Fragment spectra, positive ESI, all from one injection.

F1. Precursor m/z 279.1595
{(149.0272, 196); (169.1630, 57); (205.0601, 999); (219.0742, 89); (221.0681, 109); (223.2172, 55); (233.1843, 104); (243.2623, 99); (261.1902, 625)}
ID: Ion formula C16H23O4+; adduct and structure open. A better scan would help confirm this. Some main peaks are unassigned, so the spectrum may be mixed. Retention 0.1 min.

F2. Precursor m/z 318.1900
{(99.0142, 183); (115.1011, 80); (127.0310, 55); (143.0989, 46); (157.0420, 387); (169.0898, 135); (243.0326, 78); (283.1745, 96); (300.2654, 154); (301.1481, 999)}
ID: Ion formula C15H28NO6+; adduct and structure open. A better scan would help confirm this. Some main peaks are unassigned, so the spectrum may be mixed. Retention 0.3 min.

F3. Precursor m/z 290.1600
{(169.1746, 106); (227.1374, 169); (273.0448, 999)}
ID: Ion formula C13H24NO6+; adduct and structure open. A better scan would help confirm this. Some main peaks are unassigned, so the spectrum may be mixed. Retention 0.6 min.

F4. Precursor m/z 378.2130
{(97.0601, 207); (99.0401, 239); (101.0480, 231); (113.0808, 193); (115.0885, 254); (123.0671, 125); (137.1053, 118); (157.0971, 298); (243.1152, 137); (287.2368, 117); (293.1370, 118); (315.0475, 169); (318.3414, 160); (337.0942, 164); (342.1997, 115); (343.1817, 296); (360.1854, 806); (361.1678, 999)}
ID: Tentative composition C17H32NO8+. A better scan would help confirm this. Some main peaks are unassigned, so the spectrum may be mixed. Retention 0.7 min.

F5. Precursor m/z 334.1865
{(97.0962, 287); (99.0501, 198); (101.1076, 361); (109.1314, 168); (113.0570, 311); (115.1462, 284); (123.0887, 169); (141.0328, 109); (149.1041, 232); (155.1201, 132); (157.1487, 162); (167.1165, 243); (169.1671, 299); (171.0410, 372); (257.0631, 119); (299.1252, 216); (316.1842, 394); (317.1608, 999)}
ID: Mass differences fit NH3 to 317.1608. Fragments with one fitting formula: 101.1076 C5H13N2+. No confident formula. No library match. Retention 0.9 min.

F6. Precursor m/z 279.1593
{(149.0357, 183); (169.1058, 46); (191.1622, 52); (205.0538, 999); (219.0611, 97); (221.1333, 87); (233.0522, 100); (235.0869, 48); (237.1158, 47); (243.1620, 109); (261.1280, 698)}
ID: Ion formula C16H23O4+; adduct and structure open. A better scan would help confirm this. Some main peaks are unassigned, so the spectrum may be mixed. Retention 1.0 min.

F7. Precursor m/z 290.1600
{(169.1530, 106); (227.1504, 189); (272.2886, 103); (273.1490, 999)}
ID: Ion formula C13H24NO6+; adduct and structure open. A better scan would help confirm this. Some main peaks are unassigned, so the spectrum may be mixed. Retention 1.0 min.

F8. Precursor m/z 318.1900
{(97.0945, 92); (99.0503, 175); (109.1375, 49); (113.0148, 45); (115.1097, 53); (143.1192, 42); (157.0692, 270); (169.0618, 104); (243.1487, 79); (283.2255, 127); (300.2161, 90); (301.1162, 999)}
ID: Ion formula C15H28NO6+; adduct and structure open. A better scan would help confirm this. Some main peaks are unassigned, so the spectrum may be mixed. Retention 1.1 min.

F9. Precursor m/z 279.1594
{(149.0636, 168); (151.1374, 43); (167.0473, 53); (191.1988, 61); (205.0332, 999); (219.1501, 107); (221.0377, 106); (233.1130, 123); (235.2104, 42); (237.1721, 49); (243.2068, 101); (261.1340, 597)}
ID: Ion formula C16H23O4+; adduct and structure open. A better scan would help confirm this. Some main peaks are unassigned, so the spectrum may be mixed. Retention 1.6 min.

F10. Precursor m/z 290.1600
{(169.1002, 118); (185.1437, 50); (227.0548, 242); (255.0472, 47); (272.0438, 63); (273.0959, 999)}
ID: Ion formula C13H24NO6+; adduct and structure open. A better scan would help confirm this. Some main peaks are unassigned, so the spectrum may be mixed. Retention 1.6 min.

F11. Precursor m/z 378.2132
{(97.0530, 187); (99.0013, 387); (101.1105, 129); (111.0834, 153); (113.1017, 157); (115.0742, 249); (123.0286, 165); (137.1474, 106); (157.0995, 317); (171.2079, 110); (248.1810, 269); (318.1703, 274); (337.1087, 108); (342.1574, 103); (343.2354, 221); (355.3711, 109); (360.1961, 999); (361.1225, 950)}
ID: Tentative composition C18H28N5O4+. A better scan would help confirm this. Some main peaks are unassigned, so the spectrum may be mixed. Retention 1.7 min.

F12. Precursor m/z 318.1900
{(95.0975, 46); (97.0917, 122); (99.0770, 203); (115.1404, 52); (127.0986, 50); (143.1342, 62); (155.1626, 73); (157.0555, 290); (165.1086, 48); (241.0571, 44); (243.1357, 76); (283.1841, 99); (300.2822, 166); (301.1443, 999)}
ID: Ion formula C15H28NO6+; adduct and structure open. A better scan would help confirm this. Some main peaks are unassigned, so the spectrum may be mixed. Retention 2.0 min.

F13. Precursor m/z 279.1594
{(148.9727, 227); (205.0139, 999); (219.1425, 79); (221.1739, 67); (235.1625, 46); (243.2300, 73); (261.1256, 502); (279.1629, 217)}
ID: Ion formula C16H23O4+; adduct and structure open. A better scan would help confirm this. Some main peaks are unassigned, so the spectrum may be mixed. Retention 2.0 min.

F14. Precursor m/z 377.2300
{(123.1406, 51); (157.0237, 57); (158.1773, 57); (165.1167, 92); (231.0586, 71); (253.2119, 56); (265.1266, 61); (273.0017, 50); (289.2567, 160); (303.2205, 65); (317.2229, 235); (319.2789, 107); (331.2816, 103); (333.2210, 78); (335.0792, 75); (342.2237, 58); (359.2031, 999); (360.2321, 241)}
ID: Tentative composition C20H34NaO5+. A better scan would help confirm this. Retention 2.1 min.

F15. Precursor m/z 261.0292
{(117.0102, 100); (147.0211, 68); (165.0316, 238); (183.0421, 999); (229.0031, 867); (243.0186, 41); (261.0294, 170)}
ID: Reads as metal adduct ion. Confidence 0.72. Retention 2.3 min.

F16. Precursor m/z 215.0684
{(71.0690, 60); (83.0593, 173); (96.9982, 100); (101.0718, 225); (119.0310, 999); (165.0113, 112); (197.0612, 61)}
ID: Tentative composition C11H12NaO3+. A better scan would help confirm this. Some main peaks are unassigned, so the spectrum may be mixed. Retention 2.4 min.

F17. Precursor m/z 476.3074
{(114.0663, 116); (133.0862, 999) C6H13O3+ from *CCOCCOCCO; (177.1124, 267) C8H17O4+ from *CCOCCOCCOCCO; (459.2811, 70) C20H43O11+ (loss of NH3)}
ID: [M+NH4]+ of C20H42O11, probably decaethylene glycol, OCCOCCOCCOCCOCCOCCOCCOCCOCCOCCO. Likely class: Organooxygen compounds. Confidence 0.86. Retention 2.4 min.
Ranked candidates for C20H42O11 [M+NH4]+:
  decaethylene glycol, OCCOCCOCCOCCOCCOCCOCCOCCOCCOCCO: 0.86
  none of these: 0.14

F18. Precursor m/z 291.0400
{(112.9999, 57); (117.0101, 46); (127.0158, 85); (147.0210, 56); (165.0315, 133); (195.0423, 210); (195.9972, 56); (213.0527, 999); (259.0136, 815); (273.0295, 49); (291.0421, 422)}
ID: Reads as metal adduct ion. Confidence 0.50. Retention 2.4 min.

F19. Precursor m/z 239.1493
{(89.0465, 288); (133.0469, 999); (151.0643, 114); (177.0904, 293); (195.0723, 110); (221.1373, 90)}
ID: Ion formula C10H23O6+; adduct and structure open. A better scan would help confirm this. Some main peaks are unassigned, so the spectrum may be mixed. Retention 2.4 min.

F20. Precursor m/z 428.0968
{(315.0575, 999) C12H18BrN3O2+•; (411.2218, 118)}
ID: Tentative composition C21H23BrN3O2+. A better scan would help confirm this. Confidence 0.73. Retention 2.5 min.

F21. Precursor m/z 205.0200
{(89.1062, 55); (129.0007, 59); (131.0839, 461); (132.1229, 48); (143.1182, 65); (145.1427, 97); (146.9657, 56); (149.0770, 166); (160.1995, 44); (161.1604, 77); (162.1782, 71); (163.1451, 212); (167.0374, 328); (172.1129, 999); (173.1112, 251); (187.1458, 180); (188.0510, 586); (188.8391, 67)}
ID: No confident formula. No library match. Retention 2.6 min.

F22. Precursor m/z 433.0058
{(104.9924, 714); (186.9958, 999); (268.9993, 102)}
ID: Likely salt cluster ion: C10H15O10Na6+. Confidence 0.87. Retention 2.6 min.

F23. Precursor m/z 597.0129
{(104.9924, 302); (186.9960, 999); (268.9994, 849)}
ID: Likely salt cluster ion: C14H21O14Na8+. Confidence 0.94. Retention 2.6 min.

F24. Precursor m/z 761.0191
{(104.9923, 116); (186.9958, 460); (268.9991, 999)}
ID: Likely salt cluster ion: C18H27O18Na10+. Confidence 0.85. Retention 2.7 min.

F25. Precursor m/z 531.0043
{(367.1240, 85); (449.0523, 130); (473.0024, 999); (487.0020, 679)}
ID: Reads as inorganic or metal-containing ion. A better scan would help confirm this. Confidence 0.73. Retention 2.7 min.

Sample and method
Organism: Homo sapiens
Instrument: LTQ Velos ETD
Material: cerebrospinal fluid
Clinical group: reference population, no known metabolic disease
Method: LC-MS/MS lipidomics, positive mode
Dataset: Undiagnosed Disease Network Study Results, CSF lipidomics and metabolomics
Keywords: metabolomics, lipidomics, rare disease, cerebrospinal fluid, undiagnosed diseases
